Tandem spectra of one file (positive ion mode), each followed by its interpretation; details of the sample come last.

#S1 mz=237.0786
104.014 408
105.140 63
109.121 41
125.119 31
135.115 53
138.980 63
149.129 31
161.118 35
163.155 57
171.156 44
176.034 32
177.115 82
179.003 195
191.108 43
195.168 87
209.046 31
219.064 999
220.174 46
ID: Best ion formula, uncertain: C12H14ClN2O+. It comes off at 15.3 min.

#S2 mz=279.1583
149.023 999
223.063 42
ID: Ion C16H23O4+, likely [M+H]+ of C16H22O4; structure open. Class: Benzene and substituted derivatives. Estimated probability 0.77. It comes off at 15.3 min.
Ranked candidates for C16H22O4 [M+H]+: Dibutyl phthalate, CCCCOC(=O)c1ccccc1C(=O)OCCCC 27%; Octyl hydrogen phthalate, CCCCCCCCOC(=O)c1ccccc1C(=O)O 5%; Diisobutyl phthalate, CC(C)COC(=O)c1ccccc1C(=O)OCC(C)C 5%; none of these 63%
Peaks: 149.023: C8H5O3+ loss of C8H18O

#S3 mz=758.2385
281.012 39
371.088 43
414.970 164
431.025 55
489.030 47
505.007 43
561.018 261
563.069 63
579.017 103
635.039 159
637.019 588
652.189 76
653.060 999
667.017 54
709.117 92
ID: Reads as siloxane background ion. A better scan would help confirm this. Estimated probability 0.93. It comes off at 15.4 min.

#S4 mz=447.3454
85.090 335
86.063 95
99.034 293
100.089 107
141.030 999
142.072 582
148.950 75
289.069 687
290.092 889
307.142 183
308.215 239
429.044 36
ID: Best ion formula, uncertain: C28H47O4+. A better scan would help confirm this. Much of the strong signal is not assigned to this ion. It comes off at 15.4 min.

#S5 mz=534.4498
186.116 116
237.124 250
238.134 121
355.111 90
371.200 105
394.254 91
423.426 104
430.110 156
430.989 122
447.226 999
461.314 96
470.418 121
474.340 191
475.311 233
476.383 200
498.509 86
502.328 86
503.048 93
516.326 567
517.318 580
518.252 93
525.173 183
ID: Best ion formula, uncertain: C33H60NO4+. A better scan would help confirm this. Much of the strong signal is not assigned to this ion. It comes off at 15.4 min.

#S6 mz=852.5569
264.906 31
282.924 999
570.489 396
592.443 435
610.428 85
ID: Best ion formula, uncertain: C43H83NO13P+. Another ion of the same compound would help confirm this. Much of the strong signal is not assigned to this ion. It comes off at 15.5 min.

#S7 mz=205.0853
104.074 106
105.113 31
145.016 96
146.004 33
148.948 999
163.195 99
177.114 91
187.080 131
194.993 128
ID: Best ion formula, uncertain: C12H13O3+. A better scan would help confirm this. Much of the strong signal is not assigned to this ion. It comes off at 15.7 min.

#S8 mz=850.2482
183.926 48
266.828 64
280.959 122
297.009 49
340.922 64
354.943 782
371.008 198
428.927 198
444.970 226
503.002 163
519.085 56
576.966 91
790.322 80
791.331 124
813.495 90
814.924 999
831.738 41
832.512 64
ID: Reads as siloxane background ion. A better scan would help confirm this. Estimated probability 0.93. It comes off at 15.7 min.

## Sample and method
Organism or sample type: Homo sapiens
Instrument: LTQ Velos ETD
Material: blood plasma
Clinical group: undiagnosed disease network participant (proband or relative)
Method: LC-MS/MS lipidomics, positive mode
Study: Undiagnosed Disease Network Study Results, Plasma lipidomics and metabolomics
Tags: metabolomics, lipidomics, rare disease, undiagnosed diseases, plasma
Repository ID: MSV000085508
